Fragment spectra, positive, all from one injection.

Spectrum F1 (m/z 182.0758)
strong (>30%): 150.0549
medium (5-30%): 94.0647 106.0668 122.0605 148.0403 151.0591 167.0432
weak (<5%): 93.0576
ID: Fragments with one fitting formula: 94.0647 C6H8N+. RT 0.4 min.

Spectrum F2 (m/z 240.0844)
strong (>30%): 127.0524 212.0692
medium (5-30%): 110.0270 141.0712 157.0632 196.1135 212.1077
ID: Best ion formula, uncertain: C9H15NNaO5+. Another ion of the same compound would help confirm this. RT 0.5 min.

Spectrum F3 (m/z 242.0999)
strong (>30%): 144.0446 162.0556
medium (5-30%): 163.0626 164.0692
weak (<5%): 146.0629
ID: Ion formula C9H17NNaO5+; adduct and structure open. Another ion of the same compound would help confirm this. RT 0.6 min.

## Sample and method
Source given for the study: food metagenome
Mass spectrometer: maXis
Sample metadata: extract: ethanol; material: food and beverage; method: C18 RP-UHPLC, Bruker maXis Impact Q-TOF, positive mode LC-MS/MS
Title: Global Foodomics dataset 3500
Tags: food
